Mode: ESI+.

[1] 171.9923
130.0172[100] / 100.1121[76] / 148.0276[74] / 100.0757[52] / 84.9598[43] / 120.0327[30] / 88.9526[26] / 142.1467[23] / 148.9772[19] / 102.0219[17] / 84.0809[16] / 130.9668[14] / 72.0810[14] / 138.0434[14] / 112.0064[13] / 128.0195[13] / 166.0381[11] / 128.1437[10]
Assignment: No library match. Formula: undetermined. Retention time: 0.2 min.

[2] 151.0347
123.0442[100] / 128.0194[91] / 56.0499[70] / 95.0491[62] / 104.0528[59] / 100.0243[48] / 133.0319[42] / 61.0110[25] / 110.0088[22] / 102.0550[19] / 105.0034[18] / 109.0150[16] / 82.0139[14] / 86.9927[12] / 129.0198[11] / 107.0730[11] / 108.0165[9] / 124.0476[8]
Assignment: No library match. Formula: undetermined. Low-mass fragments fit 95.0491 C6H7O+. Retention time: 0.3 min.

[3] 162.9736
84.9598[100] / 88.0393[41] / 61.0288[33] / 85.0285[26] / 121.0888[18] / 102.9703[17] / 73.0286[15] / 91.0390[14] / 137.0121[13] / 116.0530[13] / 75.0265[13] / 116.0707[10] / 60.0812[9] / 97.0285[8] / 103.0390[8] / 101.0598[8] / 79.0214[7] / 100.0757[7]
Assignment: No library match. Formula: undetermined. Retention time: 0.3 min.

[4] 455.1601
174.0586[100] C7H12NO2S+ / 122.0603[82] C7H8NO+ / 193.0977[61] C10H13N2O2+ / 323.1060[44] C15H19N2O4S+ / 191.0854[43] / 189.0697[41] / 128.0531[39] C6H10NS+ / 89.0711[11] C3H9N2O+ / 160.0426[11] C6H10NO2S+ / 175.0618[11] / 229.0647[10] / 324.1100[10] / 194.1013[10] / 221.0922[9] C11H13N2O3+ / 70.0656[7] C4H8N+ / 439.7715[7] / 295.1121[7] C14H19N2O3S+ / 190.0728[6]
Assignment: C19H27N4O7S+; most likely C19H26N4O7S as [M+H]+. No structure assigned. (p = 0.79). Retention time: 0.6 min.
Structure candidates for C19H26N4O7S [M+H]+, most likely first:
  CC(N)C(=O)NC(C(=O)NC(C(=O)O)C1NC(C(=O)O)C(C)(C)S1)c1ccc(O)cc1 (in silico), p=0.10
  something else, p=0.90

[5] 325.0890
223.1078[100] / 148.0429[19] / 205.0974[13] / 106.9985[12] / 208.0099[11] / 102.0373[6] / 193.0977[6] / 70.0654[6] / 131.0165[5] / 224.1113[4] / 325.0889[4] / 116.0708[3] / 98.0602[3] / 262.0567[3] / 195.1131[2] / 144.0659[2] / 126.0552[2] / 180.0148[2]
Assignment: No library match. Formula candidates: C11H21N2O5S2+ (94% of fragment height). Low-mass fragments fit 70.0654 C4H8N+. Retention time: 0.7 min.

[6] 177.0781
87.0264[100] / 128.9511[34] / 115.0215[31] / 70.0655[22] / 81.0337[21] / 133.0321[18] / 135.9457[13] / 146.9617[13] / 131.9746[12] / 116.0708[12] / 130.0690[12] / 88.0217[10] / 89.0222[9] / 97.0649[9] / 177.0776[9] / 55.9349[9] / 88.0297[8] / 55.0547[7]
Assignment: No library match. Formula: undetermined. Low-mass fragments fit 116.0708 C5H10NO2+, 97.0649 C6H9O+, 70.0655 C4H8N+, 55.0547 C4H7+. Commonly read as 70.0655 (proline immonium), though other structures fit. Retention time: 0.7 min.

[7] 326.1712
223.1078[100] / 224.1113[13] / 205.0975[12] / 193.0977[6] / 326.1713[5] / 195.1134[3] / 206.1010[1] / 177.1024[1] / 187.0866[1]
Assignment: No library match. Formula candidates: C15H24N3O5+ (76% of fragment height). The first would be C15H23N3O5 as [M+H]+. Assuming C15H24N3O5+: fragment formulas: 223.1078 C11H15N2O3+, 205.0975 C11H13N2O2+, 193.0977 C10H13N2O2+. Retention time: 0.7 min.

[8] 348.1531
348.1532[100] C15H23N3NaO5+ precursor / 318.1426[28] C14H21N3NaO4+ (CH2O lost) / 288.1319[19] C13H19N3NaO3+ (C2H4O2 lost) / 319.1457[5] / 330.1420[5] C15H21N3NaO4+ (H2O lost) / 258.1215[4] C12H17N3NaO2+ (C3H6O3 lost) / 289.1357[3] / 60.0449[3] C2H6NO+ / 270.1214[3] C13H17N3NaO2+ (C2H6O3 lost) / 105.0659[2] C3H9N2O2+ / 70.0655[2] C4H8N+ / 300.1320[2] C14H19N3NaO3+ (CH4O2 lost) / 86.0965[2] C5H12N+ / 216.0985[2] C8H14N3O4+ / 84.0446[1] C4H6NO+ / 74.0604[1] C3H8NO+ / 132.1022[1] C6H14NO2+ / 331.1450[1]
Assignment: Best ion formula, uncertain: C15H23N3NaO5+. This ion alone may not settle the call. (p = 0.75). Retention time: 0.7 min.

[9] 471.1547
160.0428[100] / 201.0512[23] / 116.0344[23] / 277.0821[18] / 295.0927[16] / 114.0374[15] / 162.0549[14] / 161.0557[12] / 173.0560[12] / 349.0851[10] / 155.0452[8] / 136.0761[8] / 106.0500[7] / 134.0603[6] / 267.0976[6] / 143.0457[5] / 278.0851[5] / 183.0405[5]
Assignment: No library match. Formula candidates: C19H27N4O8S+ (100% of fragment height). Low-mass fragments fit 173.0560 C6H9N2O4+, 155.0452 C6H7N2O3+, 143.0457 C5H7N2O3+, 136.0761 C8H10NO+, 116.0344 C4H6NO3+, 106.0500 C3H8NO3+. Retention time: 0.7 min.

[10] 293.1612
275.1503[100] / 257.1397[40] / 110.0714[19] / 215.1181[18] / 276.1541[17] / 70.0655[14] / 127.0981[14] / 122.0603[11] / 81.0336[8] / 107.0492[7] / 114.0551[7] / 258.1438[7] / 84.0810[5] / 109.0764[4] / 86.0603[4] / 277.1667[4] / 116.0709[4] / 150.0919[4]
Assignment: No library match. Formula candidates: C14H21N4O3+ (90% of fragment height). The first would be C14H20N4O3 as [M+H]+. Assuming C14H21N4O3+: assigned ions: 275.1503 C14H19N4O2+, 257.1397 C14H17N4O+, 215.1181 C13H15N2O+, 127.0981 C5H11N4+, 122.0603 C7H8NO+, 116.0709 C5H10NO2+, 114.0551 C5H8NO2+, 110.0714 C5H8N3+, 109.0764 C6H9N2+, 107.0492 C7H7O+, 86.0603 C4H8NO+, 84.0810 C5H10N+, 81.0336 C5H5O+, 70.0655 C4H8N+. Neutral losses: H2O to 275.1503, 2 H2O to 257.1397. Retention time: 0.7 min.

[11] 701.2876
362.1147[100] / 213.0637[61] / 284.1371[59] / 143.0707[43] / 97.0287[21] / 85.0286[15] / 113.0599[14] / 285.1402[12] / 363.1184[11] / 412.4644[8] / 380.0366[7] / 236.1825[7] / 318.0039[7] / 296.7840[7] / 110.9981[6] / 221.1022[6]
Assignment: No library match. Formula candidates: C39H41F3N4O3P+ (92% of fragment height). Low-mass fragments fit 143.0707 C7H11O3+, 113.0599 C6H9O2+, 97.0287 C5H5O2+, 85.0286 C4H5O2+. Retention time: 0.7 min.

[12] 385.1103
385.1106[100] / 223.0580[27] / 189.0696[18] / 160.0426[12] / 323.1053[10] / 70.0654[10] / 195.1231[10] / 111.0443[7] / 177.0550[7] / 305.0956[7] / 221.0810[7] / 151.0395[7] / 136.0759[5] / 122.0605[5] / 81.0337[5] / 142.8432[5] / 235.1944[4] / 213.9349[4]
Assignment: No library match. Formula: undetermined. Neutral losses: C6H10O5 to 223.0580. Low-mass fragments fit 136.0759 C8H10NO+, 122.0605 C7H8NO+, 111.0443 C6H7O2+, 81.0337 C5H5O+, 70.0654 C4H8N+. Commonly read as 136.0759 (tyrosine immonium), 70.0654 (proline immonium), though other structures fit. Retention time: 0.9 min.

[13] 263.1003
263.1004[100] C11H16N2NaO4+ precursor / 86.0965[28] C5H12N+ / 122.0716[18] / 219.1491[18] / 206.0818[16] C11H12NO3+ (H4NNaO lost) / 122.0602[14] C7H8NO+ / 178.0869[14] C10H12NO2+ (CH4NNaO2 lost) / 166.0864[13] C9H12NO2+ (C2H4NNaO2 lost) / 200.0385[7] / 233.0892[7] C10H14N2NaO3+ (CH2O lost) / 218.1168[5] / 203.0795[5] C9H12N2NaO2+ (C2H4O2 lost) / 109.0650[4] C7H9O+ / 204.0656[4] C11H10NO3+ (H6NNaO lost) / 247.1441[4] / 144.0483[4] / 164.0709[4] C9H10NO2+ (C2H6NNaO2 lost) / 81.0339[4] C5H5O+
Assignment: C11H16N2NaO4+; most likely C11H16N2O4 as [M+Na]+. No structure assigned. This ion alone may not settle the call. (p = 0.90). Retention time: 1.1 min.

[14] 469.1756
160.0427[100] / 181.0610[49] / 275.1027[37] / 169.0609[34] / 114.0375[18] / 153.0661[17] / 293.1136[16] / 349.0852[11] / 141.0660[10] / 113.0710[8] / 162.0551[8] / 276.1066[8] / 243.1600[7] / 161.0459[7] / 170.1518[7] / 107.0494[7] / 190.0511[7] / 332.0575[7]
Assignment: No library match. Formula candidates: C20H29N4O7S+ (87% of fragment height). Low-mass fragments fit 169.0609 C7H9N2O3+, 153.0661 C7H9N2O2+, 141.0660 C6H9N2O2+, 113.0710 C5H9N2O+, 107.0494 C7H7O+. Retention time: 1.1 min.

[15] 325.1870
325.1872[100] C15H25N4O4+ precursor / 70.0654[55] C4H8N+ / 307.1767[30] C15H23N4O3+ (H2O lost) / 137.0600[30] C8H9O2+ / 248.1280[18] C14H18NO3+ (CH7N3O lost) / 113.0710[18] C5H9N2O+ / 112.0870[13] C5H10N3+ / 213.1236[8] C10H17N2O3+ / 291.1344[6] / 179.0705[6] C10H11O3+ / 236.1282[4] C13H18NO3+ (C2H7N3O lost) / 223.1083[4] C11H15N2O3+ / 139.0392[4] C7H7O3+ / 129.1137[3] C5H13N4+ / 267.0664[3] / 265.1545[3] C14H21N2O3+ (CH4N2O lost) / 308.1785[3] / 71.0688[3]
Assignment: Ion formula C15H25N4O4+; adduct and structure open. A better scan would help confirm this. (p = 0.96). Retention time: 1.1 min.
Structure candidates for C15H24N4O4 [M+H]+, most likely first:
  COc1cc(CCC(=O)NCCC(O)CNC(=N)N)ccc1O (in silico), p=0.11
  something else, p=0.89
